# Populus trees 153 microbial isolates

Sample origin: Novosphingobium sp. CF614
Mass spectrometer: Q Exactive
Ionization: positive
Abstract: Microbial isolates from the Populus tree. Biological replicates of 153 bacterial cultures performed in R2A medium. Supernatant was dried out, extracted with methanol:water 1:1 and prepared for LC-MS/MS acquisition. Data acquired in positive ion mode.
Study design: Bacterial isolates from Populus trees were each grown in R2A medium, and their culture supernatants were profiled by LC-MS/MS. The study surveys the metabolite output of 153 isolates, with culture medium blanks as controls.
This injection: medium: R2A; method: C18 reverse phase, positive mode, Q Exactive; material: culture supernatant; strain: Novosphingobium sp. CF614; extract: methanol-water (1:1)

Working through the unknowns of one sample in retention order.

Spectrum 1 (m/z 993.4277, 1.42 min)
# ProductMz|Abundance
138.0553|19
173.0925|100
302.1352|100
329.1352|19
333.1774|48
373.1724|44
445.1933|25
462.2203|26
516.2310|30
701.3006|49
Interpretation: Tentatively CC(=O)NC1C(OC2C3COC(O3)C(NC(C)=O)C2OC(C)C(=O)NC(C)C(=O)NC(CCC(=O)NC(CCCC(N)C(=O)O)C(=O)NC(C)C(=O)NC(C)C(=O)O)C(=O)O)OC(CO)C(O)C1O or a related isomer (C40H64N8O21, [M+H]+). Confidence 0.51.
Peak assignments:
138.0553 C7H8NO2+
173.0925 C7H13N2O3+
Chance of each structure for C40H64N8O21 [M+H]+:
CC(=O)NC1C(OC2C3COC(O3)C(NC(C)=O)C2OC(C)C(=O)NC(C)C(=O)NC(CCC(=O)NC(CCCC(N)C(=O)O)C(=O)NC(C)C(=O)NC(C)C(=O)O)C(=O)O)OC(CO)C(O)C1O, p=18%
other, p=82%

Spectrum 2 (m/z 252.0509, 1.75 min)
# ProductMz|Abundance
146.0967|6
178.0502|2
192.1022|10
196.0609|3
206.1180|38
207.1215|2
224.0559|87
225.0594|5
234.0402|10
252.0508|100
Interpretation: Tentative composition C11H10NO6+. Confidence 0.62.
Peak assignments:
224.0559 C10H10NO5+ loss of CO
234.0402 C11H8NO5+ loss of H2O
252.0508 C11H10NO6+ (precursor)

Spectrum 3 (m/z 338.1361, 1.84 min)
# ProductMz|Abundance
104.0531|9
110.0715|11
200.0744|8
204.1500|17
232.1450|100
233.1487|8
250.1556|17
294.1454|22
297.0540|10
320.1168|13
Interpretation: Precursor loses CO2 to 294.1454. Small ions: 110.0715 C5H8N3+. Formula candidates: C15H20N3O6+ (score 0.18, explains 72%).

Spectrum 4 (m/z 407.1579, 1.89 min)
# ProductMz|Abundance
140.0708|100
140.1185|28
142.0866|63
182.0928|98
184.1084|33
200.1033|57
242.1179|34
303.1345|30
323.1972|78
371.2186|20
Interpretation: Small ions: 142.0866 C7H12NO2+, 140.1185 C7H14N3+, 140.0708 C7H10NO2+.

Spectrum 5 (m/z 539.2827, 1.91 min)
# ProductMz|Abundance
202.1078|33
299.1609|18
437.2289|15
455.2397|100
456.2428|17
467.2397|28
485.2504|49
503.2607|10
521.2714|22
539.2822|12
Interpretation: Precursor loses H2O to 521.2714, 2 H2O to 503.2607, 3 H2O to 485.2504. Formula candidates: C23H43N2O12+ (score 0.26, explains 97%).

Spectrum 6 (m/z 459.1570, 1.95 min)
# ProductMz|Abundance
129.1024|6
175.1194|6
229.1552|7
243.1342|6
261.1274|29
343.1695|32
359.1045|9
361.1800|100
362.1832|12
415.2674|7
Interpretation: Precursor loses H3PO4 to 361.1800. Small ions: 129.1024 C6H13N2O+.

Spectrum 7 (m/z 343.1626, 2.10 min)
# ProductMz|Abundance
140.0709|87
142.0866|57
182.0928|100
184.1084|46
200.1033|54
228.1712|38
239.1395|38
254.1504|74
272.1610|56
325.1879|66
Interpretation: Small ions: 142.0866 C7H12NO2+, 140.0709 C7H10NO2+.

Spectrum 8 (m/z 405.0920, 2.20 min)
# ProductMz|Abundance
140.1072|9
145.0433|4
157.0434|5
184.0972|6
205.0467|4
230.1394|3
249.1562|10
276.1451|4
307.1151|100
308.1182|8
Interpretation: [M+H]+ of C12H25N2O7PS2; best candidate, uncertain: CSSCCNC(=O)CCNC(=O)C(O)C(C)(C)COP(=O)(O)O. Confidence 0.68.
Peak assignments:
140.1072 C8H14NO+
157.0434 C6H9N2OS+
184.0972 C9H14NO3+
307.1151 C12H23N2O3S2+ loss of H3PO4
Chance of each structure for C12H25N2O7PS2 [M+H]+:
CSSCCNC(=O)CCNC(=O)C(O)C(C)(C)COP(=O)(O)O, p=68%
other, p=32%

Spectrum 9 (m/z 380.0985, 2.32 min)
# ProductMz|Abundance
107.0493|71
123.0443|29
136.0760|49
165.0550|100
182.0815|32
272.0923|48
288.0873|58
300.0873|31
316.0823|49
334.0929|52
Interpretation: Tentative composition C17H18NO9+. Confidence 0.52.
Peak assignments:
107.0493 C7H7O+
123.0443 C7H7O2+
136.0760 C8H10NO+
165.0550 C9H9O3+
182.0815 C9H12NO3+
272.0923 C15H14NO4+
288.0873 C15H14NO5+ loss of C2H4O4
300.0873 C16H14NO5+ loss of CH4O4
316.0823 C16H14NO6+ loss of CH2O2 + H2O
334.0929 C16H16NO7+ loss of CH2O2

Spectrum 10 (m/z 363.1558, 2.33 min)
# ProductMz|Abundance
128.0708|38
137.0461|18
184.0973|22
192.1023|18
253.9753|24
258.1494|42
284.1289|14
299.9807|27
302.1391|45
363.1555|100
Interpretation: Tentative composition C18H23N2O6+. This scan alone may not settle the call. Confidence 0.70.
Peak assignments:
128.0708 C6H10NO2+
184.0973 C9H14NO3+
192.1023 C11H14NO2+
258.1494 C16H20NO2+
284.1289 C17H18NO3+ loss of CH5NO3
302.1391 C17H20NO4+ loss of CH3NO2
363.1555 C18H23N2O6+ (precursor)

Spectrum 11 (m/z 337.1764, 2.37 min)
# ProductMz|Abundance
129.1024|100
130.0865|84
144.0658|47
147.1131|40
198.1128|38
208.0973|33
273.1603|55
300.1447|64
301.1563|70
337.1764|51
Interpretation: C17H25N2O5+; most likely C17H24N2O5 as [M+H]+. No structure assigned. Likely class: Carboxylic acids and derivatives. Confidence 0.76.
Peak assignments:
129.1024 C6H13N2O+
130.0865 C6H12NO2+
144.0658 C6H10NO3+
147.1131 C6H15N2O2+
198.1128 C10H16NO3+
208.0973 C11H14NO3+
273.1603 C16H21N2O2+ loss of CH2O2 + H2O
337.1764 C17H25N2O5+ (precursor)

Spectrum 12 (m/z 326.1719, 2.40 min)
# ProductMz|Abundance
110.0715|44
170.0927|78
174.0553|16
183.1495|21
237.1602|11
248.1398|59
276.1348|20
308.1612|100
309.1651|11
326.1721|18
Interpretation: C15H24N3O5+; most likely C15H23N3O5 as [M+H]+. No structure assigned. Confidence 0.82.
Peak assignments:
110.0715 C5H8N3+
170.0927 C7H12N3O2+
174.0553 C10H8NO2+
183.1495 C10H19N2O+
237.1602 C13H21N2O2+ loss of C2H3NO3
248.1398 C13H18N3O2+ loss of C2H6O3
276.1348 C14H18N3O3+ loss of CH6O2
308.1612 C15H22N3O4+ loss of H2O
326.1721 C15H24N3O5+ (precursor)

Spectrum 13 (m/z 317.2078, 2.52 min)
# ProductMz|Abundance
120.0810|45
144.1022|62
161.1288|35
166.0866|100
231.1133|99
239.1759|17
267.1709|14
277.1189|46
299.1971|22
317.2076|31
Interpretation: C15H29N2O5+; most likely C15H28N2O5 as [M+H]+. No structure assigned. This scan alone may not settle the call. Confidence 0.77.
Peak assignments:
120.0810 C8H10N+
144.1022 C7H14NO2+
161.1288 C7H17N2O2+
166.0866 C9H12NO2+
239.1759 C13H23N2O2+ loss of C2H6O3
267.1709 C14H23N2O3+ loss of CH6O2
299.1971 C15H27N2O4+ loss of H2O
317.2076 C15H29N2O5+ (precursor)

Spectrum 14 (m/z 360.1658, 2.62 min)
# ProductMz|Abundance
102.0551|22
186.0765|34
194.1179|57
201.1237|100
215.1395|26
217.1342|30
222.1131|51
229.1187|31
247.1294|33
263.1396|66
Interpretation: Tentative composition C16H26NO8+.

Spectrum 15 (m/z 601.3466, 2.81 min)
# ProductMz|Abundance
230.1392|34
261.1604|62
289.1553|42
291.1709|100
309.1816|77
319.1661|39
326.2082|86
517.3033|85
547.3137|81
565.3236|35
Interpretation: C28H49N4O10+; most likely C28H48N4O10 as [M+H]+. No structure assigned. Confidence 0.72.
Peak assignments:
230.1392 C11H20NO4+
261.1604 C15H21N2O2+
289.1553 C16H21N2O3+
291.1709 C16H23N2O3+
309.1816 C16H25N2O4+
319.1661 C17H23N2O4+
326.2082 C16H28N3O4+
517.3033 C27H41N4O6+ loss of CH8O4
547.3137 C28H43N4O7+ loss of 3 H2O
565.3236 C28H45N4O8+ loss of 2 H2O

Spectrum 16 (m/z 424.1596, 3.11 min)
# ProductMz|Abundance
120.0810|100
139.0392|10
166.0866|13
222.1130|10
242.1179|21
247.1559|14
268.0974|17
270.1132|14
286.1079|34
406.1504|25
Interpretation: C20H26NO9+; most likely C20H25NO9 as [M+H]+. No structure assigned. Confidence 0.90.
Peak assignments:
120.0810 C8H10N+
139.0392 C7H7O3+
166.0866 C9H12NO2+
222.1130 C12H16NO3+
242.1179 C15H16NO2+
270.1132 C16H16NO3+
286.1079 C16H16NO4+
406.1504 C20H24NO8+ loss of H2O

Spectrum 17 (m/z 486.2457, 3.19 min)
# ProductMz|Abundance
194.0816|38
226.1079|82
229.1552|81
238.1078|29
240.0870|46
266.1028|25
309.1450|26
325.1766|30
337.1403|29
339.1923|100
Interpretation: Formula candidates: C22H36N3O9+ (score 0.40, explains 97%).

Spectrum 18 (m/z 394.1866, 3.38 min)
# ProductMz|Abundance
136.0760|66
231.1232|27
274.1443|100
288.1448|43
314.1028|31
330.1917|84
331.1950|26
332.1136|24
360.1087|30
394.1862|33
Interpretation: Tentative composition C20H28NO7+. Confidence 0.72.
Peak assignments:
136.0760 C8H10NO+
231.1232 C11H19O5+
274.1443 C16H20NO3+
288.1448 C13H22NO6+
314.1028 C17H16NO5+ loss of C3H12O2
332.1136 C17H18NO6+ loss of C3H10O
394.1862 C20H28NO7+ (precursor)

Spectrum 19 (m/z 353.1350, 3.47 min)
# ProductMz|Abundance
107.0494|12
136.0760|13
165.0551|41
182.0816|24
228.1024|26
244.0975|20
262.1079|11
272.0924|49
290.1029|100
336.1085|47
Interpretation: C16H21N2O7+; most likely C16H17NO7 as [M+NH4]+. No structure assigned. Likely class: Carboxylic acids and derivatives. Confidence 0.87.
Peak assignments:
107.0494 C7H7O+
136.0760 C8H10NO+
165.0551 C9H9O3+
182.0816 C9H12NO3+
228.1024 C14H14NO2+
244.0975 C14H14NO3+
262.1079 C14H16NO4+ loss of C2H5NO3
272.0924 C15H14NO4+ loss of CH7NO3
290.1029 C15H16NO5+ loss of CH5NO2
336.1085 C16H18NO7+ loss of NH3

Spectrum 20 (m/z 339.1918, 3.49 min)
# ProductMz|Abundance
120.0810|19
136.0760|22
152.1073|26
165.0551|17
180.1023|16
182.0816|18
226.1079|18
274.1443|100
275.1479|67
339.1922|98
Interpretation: Small ions: 152.1073 C9H14NO+, 136.0760 C8H10NO+, 120.0810 C8H10N+. Commonly read as 136.0760 (tyrosine immonium), 120.0810 (phenylalanine immonium), though other structures fit.

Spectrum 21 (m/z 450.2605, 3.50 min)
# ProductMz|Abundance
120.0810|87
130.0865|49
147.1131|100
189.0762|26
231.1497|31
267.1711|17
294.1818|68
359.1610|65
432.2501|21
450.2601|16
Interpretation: Tentative composition C23H36N3O6+. Confidence 0.58.
Peak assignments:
120.0810 C8H10N+
130.0865 C6H12NO2+
147.1131 C6H15N2O2+
189.0762 C8H13O5+
231.1497 C14H19N2O+
267.1711 C14H23N2O3+
294.1818 C15H24N3O3+
432.2501 C23H34N3O5+ loss of H2O
450.2601 C23H36N3O6+ (precursor)

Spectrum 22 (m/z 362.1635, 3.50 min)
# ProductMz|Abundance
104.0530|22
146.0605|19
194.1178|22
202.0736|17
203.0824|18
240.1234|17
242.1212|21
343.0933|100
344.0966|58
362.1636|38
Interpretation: Unassigned.

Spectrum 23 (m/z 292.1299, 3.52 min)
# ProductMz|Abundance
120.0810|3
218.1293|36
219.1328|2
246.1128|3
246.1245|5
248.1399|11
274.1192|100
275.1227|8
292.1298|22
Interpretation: Tentative composition C14H18N3O4+. Possibly formed in the source. Confidence 0.51.
Peak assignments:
218.1293 C12H16N3O+ loss of C2H2O3
246.1245 C13H16N3O2+ loss of CH2O2
248.1399 C13H18N3O2+ loss of CO2
274.1192 C14H16N3O3+ loss of H2O
292.1298 C14H18N3O4+ (precursor)

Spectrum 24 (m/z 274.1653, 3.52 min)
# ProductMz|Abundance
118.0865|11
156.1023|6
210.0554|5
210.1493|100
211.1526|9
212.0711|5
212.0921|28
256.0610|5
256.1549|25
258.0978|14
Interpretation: Tentative composition C13H24NO5+. Confidence 0.81.
Peak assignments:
118.0865 C5H12NO2+
156.1023 C8H14NO2+
210.1493 C12H20NO2+ loss of CH2O2 + H2O
212.0921 C10H14NO4+ loss of C3H10O
256.1549 C13H22NO4+ loss of H2O
Chance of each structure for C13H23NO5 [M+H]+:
4-hydroxy-2-(2-oxooctanoylamino)pentanoic acid, CCCCCCC(=O)C(=O)NC(CC(C)O)C(=O)O, p=7%
4-hydroxy-3-methyl-2-(2-oxooctanoylamino)butanoic acid, CCCCCCC(=O)C(=O)NC(C(=O)O)C(C)CO, p=5%
other, p=88%

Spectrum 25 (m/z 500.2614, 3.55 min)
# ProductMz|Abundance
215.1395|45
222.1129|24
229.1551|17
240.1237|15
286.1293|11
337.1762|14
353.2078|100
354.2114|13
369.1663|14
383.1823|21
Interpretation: Formula candidates: C23H38N3O9+ (score 0.35, explains 100%); C24H42N3O4S2+ (score 0.18, explains 100%).

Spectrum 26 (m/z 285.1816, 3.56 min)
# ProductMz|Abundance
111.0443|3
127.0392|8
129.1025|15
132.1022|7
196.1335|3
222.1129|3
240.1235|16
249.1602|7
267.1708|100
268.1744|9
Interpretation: Tentative composition C14H25N2O4+. Confidence 0.63.
Peak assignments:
127.0392 C6H7O3+
129.1025 C6H13N2O+
132.1022 C6H14NO2+
240.1235 C12H18NO4+ loss of C2H7N
249.1602 C14H21N2O2+ loss of 2 H2O
267.1708 C14H23N2O3+ loss of H2O

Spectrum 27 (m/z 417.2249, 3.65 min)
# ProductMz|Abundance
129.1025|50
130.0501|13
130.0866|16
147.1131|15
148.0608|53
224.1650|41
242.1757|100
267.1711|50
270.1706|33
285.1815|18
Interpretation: Formula candidates: C20H29N6O4+ (score 0.70, explains 93%); C19H33N2O8+ (score 0.29, explains 93%). Top candidate: [M+H]+ of C20H28N6O4. If C20H29N6O4+: fragment formulas: 267.1711 C14H23N2O3+, 242.1757 C13H24NO3+, 224.1650 C13H22NO2+, 148.0608 C5H10NO4+, 147.1131 C6H15N2O2+, 130.0866 C6H12NO2+, 130.0501 C5H8NO3+, 129.1025 C6H13N2O+.

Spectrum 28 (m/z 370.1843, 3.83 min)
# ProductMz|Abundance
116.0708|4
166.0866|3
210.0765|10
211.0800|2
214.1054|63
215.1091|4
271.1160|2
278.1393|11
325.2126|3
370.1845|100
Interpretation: Tentative composition C18H28NO7+. This scan alone may not settle the call.

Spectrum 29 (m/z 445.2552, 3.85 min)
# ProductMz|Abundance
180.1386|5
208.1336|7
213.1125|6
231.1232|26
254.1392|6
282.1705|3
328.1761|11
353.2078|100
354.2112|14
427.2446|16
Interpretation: Precursor loses H2O to 427.2446. Formula candidates: C21H37N2O8+ (score 0.75, explains 88%). Top candidate: [M+H]+ of C21H36N2O8. If C21H37N2O8+: main product ions: 427.2446 C21H35N2O7+, 353.2078 C18H29N2O5+, 328.1761 C16H26NO6+, 254.1392 C13H20NO4+, 231.1232 C11H19O5+, 213.1125 C11H17O4+, 208.1336 C12H18NO2+, 180.1386 C11H18NO+.

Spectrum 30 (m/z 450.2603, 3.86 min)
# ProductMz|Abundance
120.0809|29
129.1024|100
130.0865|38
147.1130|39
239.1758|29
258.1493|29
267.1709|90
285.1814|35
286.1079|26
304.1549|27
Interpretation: Tentative composition C23H36N3O6+. Confidence 0.57.
Peak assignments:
120.0809 C8H10N+
129.1024 C6H13N2O+
130.0865 C6H12NO2+
147.1130 C6H15N2O2+
239.1758 C13H23N2O2+
258.1493 C16H20NO2+
267.1709 C14H23N2O3+
285.1814 C14H25N2O4+
304.1549 C17H22NO4+
